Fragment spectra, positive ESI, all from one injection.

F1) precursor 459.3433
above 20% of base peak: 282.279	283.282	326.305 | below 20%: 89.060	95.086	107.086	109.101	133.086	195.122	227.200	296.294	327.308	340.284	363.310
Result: Tentative composition C27H48NaO4+. Another ion of the same compound would help confirm this. It comes off at 5.1 min.

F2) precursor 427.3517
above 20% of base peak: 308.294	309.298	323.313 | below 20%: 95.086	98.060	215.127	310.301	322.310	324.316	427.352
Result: Tentatively CCCCCCCCC=CCCCCCCCC(=O)NCCN(CCO)CC(=O)O or a related isomer (C24H46N2O4, [M+H]+). Class: Carboxylic acids and derivatives. It comes off at 5.2 min.
Possible structures for C24H46N2O4 [M+H]+ (probability): CCCCCCCCC=CCCCCCCCC(=O)NCCN(CCO)CC(=O)O (67%) | CCCCCCCCC=CCCCCCCCC(=O)NCC[N+]([O-])(CC)CC(=O)O (in silico) (3%) | none of these (30%)

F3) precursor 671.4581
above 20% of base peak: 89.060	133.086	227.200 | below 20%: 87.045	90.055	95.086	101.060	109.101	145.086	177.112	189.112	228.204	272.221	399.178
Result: Tentative composition C33H67O13+. It comes off at 5.2 min.

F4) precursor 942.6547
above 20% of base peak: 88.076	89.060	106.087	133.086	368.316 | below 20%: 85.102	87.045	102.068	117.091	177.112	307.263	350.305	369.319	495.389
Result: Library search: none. No confident formula. Small ions: 133.086 C6H13O3+, 106.087 C4H12NO2+, 89.060 C4H9O2+, 88.076 C4H10NO+, 87.045 C4H7O2+. It comes off at 5.4 min.

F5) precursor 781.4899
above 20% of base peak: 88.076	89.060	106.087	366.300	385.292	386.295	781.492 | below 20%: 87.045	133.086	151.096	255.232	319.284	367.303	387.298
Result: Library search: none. No confident formula. Small ions: 133.086 C6H13O3+, 106.087 C4H12NO2+, 89.060 C4H9O2+, 88.076 C4H10NO+. It comes off at 5.3 min.

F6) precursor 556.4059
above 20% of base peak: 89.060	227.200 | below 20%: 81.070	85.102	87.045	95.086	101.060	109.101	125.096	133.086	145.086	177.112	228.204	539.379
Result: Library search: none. Tentative formulas, best first: C27H58NO10+ 0.54. The first would be C27H54O10 as [M+NH4]+. Small ions: 133.086 C6H13O3+, 89.060 C4H9O2+. It comes off at 5.3 min.

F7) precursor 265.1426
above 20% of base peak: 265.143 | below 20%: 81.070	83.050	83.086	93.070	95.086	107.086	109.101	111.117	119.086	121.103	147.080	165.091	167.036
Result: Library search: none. No confident formula. Mass differences fit C6H10O4 to 119.086. Small ions: 119.086 C9H11+, 111.117 C8H15+, 109.101 C8H13+, 107.086 C8H11+, 95.086 C7H11+, 93.070 C7H9+, 83.050 C5H7O+, 81.070 C6H9+. It comes off at 5.2 min.

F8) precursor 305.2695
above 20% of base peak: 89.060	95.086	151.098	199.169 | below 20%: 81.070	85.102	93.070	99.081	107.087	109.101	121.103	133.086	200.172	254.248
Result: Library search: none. Tentative formulas, best first: C17H37O4+ 0.12. Small ions: 133.086 C6H13O3+, 99.081 C6H11O+, 95.086 C7H11+, 93.070 C7H9+, 89.060 C4H9O2+, 85.102 C6H13+, 81.070 C6H9+. It comes off at 5.1 min.

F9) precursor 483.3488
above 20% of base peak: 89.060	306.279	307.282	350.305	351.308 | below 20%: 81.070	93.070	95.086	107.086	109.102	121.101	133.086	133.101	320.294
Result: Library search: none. No confident formula. Small ions: 133.086 C6H13O3+, 121.101 C9H13+, 109.102 C8H13+, 107.086 C8H11+, 95.086 C7H11+, 93.070 C7H9+, 89.060 C4H9O2+, 81.070 C6H9+. It comes off at 5.0 min.

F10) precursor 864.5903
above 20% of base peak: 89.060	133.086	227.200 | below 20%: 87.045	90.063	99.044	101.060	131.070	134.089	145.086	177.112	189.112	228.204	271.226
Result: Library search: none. No confident formula. Small ions: 133.086 C6H13O3+, 89.060 C4H9O2+, 87.045 C4H7O2+. It comes off at 5.2 min.

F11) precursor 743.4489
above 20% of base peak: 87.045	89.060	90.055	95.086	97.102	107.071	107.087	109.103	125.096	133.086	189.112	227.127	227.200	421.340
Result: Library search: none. No confident formula. Small ions: 133.086 C6H13O3+, 125.096 C8H13O+, 107.071 C4H11O3+, 97.102 C7H13+, 95.086 C7H11+, 90.055 C3H8NO2+, 89.060 C4H9O2+. It comes off at 5.2 min.

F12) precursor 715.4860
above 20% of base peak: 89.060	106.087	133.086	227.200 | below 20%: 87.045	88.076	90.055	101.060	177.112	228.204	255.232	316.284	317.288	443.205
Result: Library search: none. No confident formula. Small ions: 133.086 C6H13O3+, 106.087 C4H12NO2+, 101.060 C5H9O2+, 90.055 C3H8NO2+, 89.060 C4H9O2+, 88.076 C4H10NO+, 87.045 C4H7O2+. It comes off at 5.3 min.

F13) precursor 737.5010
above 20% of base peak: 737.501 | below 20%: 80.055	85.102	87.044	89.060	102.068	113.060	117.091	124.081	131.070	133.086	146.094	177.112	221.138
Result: Ion C36H74NaO13+, likely [M+Na]+ of C36H74O13; structure open. Class: Organooxygen compounds. Another ion of the same compound would help confirm this. It comes off at 5.5 min.

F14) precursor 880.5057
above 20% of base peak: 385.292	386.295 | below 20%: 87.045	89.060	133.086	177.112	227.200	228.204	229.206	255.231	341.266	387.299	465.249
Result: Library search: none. No confident formula. Small ions: 133.086 C6H13O3+, 89.060 C4H9O2+. It comes off at 5.3 min.

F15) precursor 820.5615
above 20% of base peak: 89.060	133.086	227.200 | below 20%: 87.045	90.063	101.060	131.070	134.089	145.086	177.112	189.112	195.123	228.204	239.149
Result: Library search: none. No confident formula. Small ions: 133.086 C6H13O3+, 89.060 C4H9O2+, 87.045 C4H7O2+. It comes off at 5.2 min.

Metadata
Organism: Homo sapiens
MS platform: Q Exactive
Preparation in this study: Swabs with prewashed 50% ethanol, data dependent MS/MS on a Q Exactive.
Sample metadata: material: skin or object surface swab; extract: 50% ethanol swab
Project: MS Group 4 Person 4.1 through 4.4
